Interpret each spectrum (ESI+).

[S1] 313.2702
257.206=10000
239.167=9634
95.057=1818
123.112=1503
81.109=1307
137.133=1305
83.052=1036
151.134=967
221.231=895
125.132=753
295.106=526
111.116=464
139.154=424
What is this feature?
Ion formula C19H37O3+; adduct and structure open. This scan alone may not settle the call. Much of the strong signal is not assigned to this ion. Elutes at 4011 s.

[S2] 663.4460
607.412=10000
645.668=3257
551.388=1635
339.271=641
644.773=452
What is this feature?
Ion formula C42H64O4P+; adduct and structure open. This scan alone may not settle the call. Elutes at 4016 s.

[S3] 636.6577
268.297=10000 <C18H38N+>
618.647=7280 <C42H84NO+ (H2O lost)>
286.307=2478 <C18H40NO+>
368.384=2474 <C24H50NO+>
636.657=1000 <precursor>
Which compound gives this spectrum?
C42H86NO2+; most likely C42H85NO2 as [M+H]+. No structure assigned. Estimated probability 1.00. Elutes at 4022 s.
Chance of each structure for C42H85NO2 [M+H]+: N-[(2S,3R)-3-hydroxyoctadecan-2-yl]tetracosanamide, CCCCCCCCCCCCCCCCCCCCCCCC(=O)NC(C)C(O)CCCCCCCCCCCCCCC, p=0.30; N-(1-hydroxyoctadecan-2-yl)tetracosanamide, CCCCCCCCCCCCCCCCCCCCCCCC(=O)NC(CO)CCCCCCCCCCCCCCCC, p=0.05; other, p=0.65

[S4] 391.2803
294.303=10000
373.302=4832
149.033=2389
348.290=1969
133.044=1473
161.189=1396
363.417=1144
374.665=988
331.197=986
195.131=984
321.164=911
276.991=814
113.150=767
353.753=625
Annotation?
Best ion formula, uncertain: C24H39O4+. This scan alone may not settle the call. Much of the strong signal is not assigned to this ion. Elutes at 4025 s.

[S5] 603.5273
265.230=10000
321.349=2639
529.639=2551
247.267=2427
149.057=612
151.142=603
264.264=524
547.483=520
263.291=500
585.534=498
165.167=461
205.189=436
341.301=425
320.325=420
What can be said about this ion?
Ion formula C39H71O4+; adduct and structure open. This scan alone may not settle the call. Elutes at 4027 s.

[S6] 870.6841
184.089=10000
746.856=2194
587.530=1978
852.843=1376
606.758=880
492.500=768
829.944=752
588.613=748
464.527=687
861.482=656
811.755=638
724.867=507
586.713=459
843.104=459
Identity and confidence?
Best ion formula, uncertain: C50H97NO8P+. This scan alone may not settle the call. Elutes at 4033 s.

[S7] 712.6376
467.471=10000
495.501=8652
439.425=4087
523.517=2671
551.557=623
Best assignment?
Ion formula C43H86NO6+; adduct and structure open. This scan alone may not settle the call. Elutes at 4037 s.

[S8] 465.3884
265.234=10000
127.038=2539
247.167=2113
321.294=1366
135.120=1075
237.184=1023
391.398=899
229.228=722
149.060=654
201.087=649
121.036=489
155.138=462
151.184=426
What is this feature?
Ion formula C29H53O4+; adduct and structure open. This scan alone may not settle the call. Much of the strong signal is not assigned to this ion. Elutes at 4059 s.

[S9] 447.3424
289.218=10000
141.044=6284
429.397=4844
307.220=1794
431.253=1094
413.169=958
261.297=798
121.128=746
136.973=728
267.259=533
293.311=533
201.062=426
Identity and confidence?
Best ion formula, uncertain: C28H47O4+. This scan alone may not settle the call. Much of the strong signal is not assigned to this ion. Elutes at 4060 s.

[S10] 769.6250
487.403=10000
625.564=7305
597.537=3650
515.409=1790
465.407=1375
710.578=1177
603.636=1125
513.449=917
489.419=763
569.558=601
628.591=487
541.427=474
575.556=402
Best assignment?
Best ion formula, uncertain: C47H86NaO6+. This scan alone may not settle the call. Elutes at 4062 s.

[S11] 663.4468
495.260=10000 <C30H40O4P+ (C12H24 lost)>
551.321=7061 <C34H48O4P+ (C8H16 lost)>
607.383=1777 <C38H56O4P+ (C4H8 lost)>
439.197=1333 <C26H32O4P+>
95.085=690 <C7H11+>
109.100=565 <C8H13+>
Annotation?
Likely Tris(2,4-di-tert-butylphenyl)phosphate, CC(C)(C)c1ccc(OP(=O)(Oc2ccc(C(C)(C)C)cc2C(C)(C)C)Oc2ccc(C(C)(C)C)cc2C(C)(C)C)c(C(C)(C)C)c1 (C42H63O4P, [M+H]+). Class: Organic phosphoric acids and derivatives. Estimated probability 0.80. Elutes at 4077 s.
Chance of each structure for C42H63O4P [M+H]+: Tris(2,4-di-tert-butylphenyl)phosphate, CC(C)(C)c1ccc(OP(=O)(Oc2ccc(C(C)(C)C)cc2C(C)(C)C)Oc2ccc(C(C)(C)C)cc2C(C)(C)C)c(C(C)(C)C)c1, p=0.80; tris(3,5-ditert-butylphenyl) phosphate, CC(C)(C)c1cc(OP(=O)(Oc2cc(C(C)(C)C)cc(C(C)(C)C)c2)Oc2cc(C(C)(C)C)cc(C(C)(C)C)c2)cc(C(C)(C)C)c1, p=0.04; other, p=0.16

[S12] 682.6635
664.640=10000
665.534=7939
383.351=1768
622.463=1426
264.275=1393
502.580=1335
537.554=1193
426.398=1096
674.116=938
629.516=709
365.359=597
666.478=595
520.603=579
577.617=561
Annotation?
Best ion formula, uncertain: C43H88NO4+. This scan alone may not settle the call. Elutes at 4084 s.

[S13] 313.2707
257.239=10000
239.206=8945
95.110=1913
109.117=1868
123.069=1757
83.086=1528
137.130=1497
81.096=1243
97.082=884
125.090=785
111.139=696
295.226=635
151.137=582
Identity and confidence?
Ion formula C19H37O3+; adduct and structure open. This scan alone may not settle the call. Much of the strong signal is not assigned to this ion. Elutes at 4088 s.

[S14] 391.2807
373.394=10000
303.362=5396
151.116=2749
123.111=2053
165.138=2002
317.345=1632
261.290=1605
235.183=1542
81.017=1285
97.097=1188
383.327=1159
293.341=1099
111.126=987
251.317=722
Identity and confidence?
Best ion formula, uncertain: C24H39O4+. This scan alone may not settle the call. Much of the strong signal is not assigned to this ion. Elutes at 4088 s.

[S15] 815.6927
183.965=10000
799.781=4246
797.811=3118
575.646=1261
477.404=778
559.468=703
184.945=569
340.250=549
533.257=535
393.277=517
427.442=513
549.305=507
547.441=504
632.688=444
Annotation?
Best ion formula, uncertain: C47H96N2O6P+. This scan alone may not settle the call. Much of the strong signal is not assigned to this ion. Elutes at 4116 s.

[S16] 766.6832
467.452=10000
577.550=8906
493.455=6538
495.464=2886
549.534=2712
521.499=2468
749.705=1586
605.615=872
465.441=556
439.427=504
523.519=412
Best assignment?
Best ion formula, uncertain: C47H92NO6+. Elutes at 4119 s.

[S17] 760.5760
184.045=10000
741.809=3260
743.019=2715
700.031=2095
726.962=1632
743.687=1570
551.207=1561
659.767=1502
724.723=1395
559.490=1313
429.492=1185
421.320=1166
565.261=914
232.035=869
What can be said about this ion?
Best ion formula, uncertain: C42H83NO8P+. This scan alone may not settle the call. Elutes at 4121 s.

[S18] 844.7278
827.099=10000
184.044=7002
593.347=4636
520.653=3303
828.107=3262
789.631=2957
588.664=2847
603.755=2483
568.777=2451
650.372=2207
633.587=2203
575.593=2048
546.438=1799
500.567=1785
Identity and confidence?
Best ion formula, uncertain: C53H98NO6+. This scan alone may not settle the call. Much of the strong signal is not assigned to this ion. Elutes at 4128 s.

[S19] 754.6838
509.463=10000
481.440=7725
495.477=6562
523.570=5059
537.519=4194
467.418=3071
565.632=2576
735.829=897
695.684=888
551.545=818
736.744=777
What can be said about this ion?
Ion formula C46H92NO6+; adduct and structure open. This scan alone may not settle the call. Elutes at 4132 s.

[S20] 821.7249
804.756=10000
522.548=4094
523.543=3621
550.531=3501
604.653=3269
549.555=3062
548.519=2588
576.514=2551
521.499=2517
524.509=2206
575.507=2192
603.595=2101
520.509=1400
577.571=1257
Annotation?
Best ion formula, uncertain: C50H97N2O6+. This ion alone may not settle the call. Elutes at 4136 s.

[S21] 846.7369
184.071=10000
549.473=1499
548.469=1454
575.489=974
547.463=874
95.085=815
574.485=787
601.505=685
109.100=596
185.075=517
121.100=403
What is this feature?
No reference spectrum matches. No confident formula. Small ions: 109.100 C8H13+, 95.085 C7H11+. Elutes at 4138 s.

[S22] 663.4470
495.260=10000 <C30H40O4P+ (C12H24 lost)>
551.321=4243 <C34H48O4P+ (C8H16 lost)>
439.198=1898 <C26H32O4P+>
607.383=742 <C38H56O4P+ (C4H8 lost)>
What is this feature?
Likely Tris(2,4-di-tert-butylphenyl)phosphate, CC(C)(C)c1ccc(OP(=O)(Oc2ccc(C(C)(C)C)cc2C(C)(C)C)Oc2ccc(C(C)(C)C)cc2C(C)(C)C)c(C(C)(C)C)c1 (C42H63O4P, [M+H]+). Estimated probability 0.80. Elutes at 4144 s.
Chance of each structure for C42H63O4P [M+H]+: Tris(2,4-di-tert-butylphenyl)phosphate, CC(C)(C)c1ccc(OP(=O)(Oc2ccc(C(C)(C)C)cc2C(C)(C)C)Oc2ccc(C(C)(C)C)cc2C(C)(C)C)c(C(C)(C)C)c1, p=0.80; tris(3,5-ditert-butylphenyl) phosphate, CC(C)(C)c1cc(OP(=O)(Oc2cc(C(C)(C)C)cc(C(C)(C)C)c2)Oc2cc(C(C)(C)C)cc(C(C)(C)C)c2)cc(C(C)(C)C)c1, p=0.04; other, p=0.16

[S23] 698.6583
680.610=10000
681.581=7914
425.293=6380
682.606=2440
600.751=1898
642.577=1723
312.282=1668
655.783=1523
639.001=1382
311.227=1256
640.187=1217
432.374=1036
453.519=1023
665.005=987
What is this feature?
Best ion formula, uncertain: C43H88NO5+. This scan alone may not settle the call. Much of the strong signal is not assigned to this ion. Elutes at 4147 s.

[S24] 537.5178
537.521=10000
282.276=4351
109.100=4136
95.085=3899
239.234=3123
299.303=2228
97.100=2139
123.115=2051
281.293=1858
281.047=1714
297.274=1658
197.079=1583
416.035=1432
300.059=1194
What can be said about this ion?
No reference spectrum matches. No confident formula. Small ions: 123.115 C9H15+, 109.100 C8H13+, 97.100 C7H13+, 95.085 C7H11+. Elutes at 4156 s.

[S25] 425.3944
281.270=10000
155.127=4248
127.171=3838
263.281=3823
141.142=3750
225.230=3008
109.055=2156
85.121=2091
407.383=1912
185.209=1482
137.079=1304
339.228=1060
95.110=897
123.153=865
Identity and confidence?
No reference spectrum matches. No confident formula. Neutral losses: H2O to 407.383. Small ions: 137.079 C5H13O4+. Elutes at 4156 s.

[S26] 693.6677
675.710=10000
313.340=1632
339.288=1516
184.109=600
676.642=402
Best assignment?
Best ion formula, uncertain: C45H89O4+. This scan alone may not settle the call. Much of the strong signal is not assigned to this ion. Elutes at 4162 s.

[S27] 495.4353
495.435=10000 <precursor>
95.085=8760 <C7H11+>
109.100=6904 <C8H13+>
123.116=3020 <C9H15+>
97.100=2129 <C7H13+>
183.172=2111 <C12H23O+>
211.203=1971 <C14H27O+>
137.131=1152 <C10H17+>
111.116=1032 <C8H15+>
239.234=951 <C16H31O+>
439.198=840
165.162=556 <C12H21+>
383.137=523
Annotation?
Best ion formula, uncertain: C31H59O4+. Elutes at 4170 s.

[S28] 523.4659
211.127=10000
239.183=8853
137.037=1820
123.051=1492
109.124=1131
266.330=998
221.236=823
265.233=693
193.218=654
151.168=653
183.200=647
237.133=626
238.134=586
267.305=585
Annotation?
Ion formula C33H63O4+; adduct and structure open. This scan alone may not settle the call. Elutes at 4171 s.

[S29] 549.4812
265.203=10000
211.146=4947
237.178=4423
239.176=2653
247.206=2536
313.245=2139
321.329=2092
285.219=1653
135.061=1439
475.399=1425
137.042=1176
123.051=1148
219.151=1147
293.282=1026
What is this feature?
Ion formula C35H65O4+; adduct and structure open. This scan alone may not settle the call. Elutes at 4171 s.

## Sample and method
Organism or sample type: Homo sapiens
Acquired on: LTQ Orbitrap Velos
Treatment: pandemic H1N1 influenza virus (Cal04)
Material: cultured lung cells, lipid extract
Method: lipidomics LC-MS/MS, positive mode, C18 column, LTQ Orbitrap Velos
Strain: Calu-3
Time: 24 h
Extract: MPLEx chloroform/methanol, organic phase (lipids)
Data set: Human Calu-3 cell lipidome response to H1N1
Tags: omics, lipidomics, H7N9
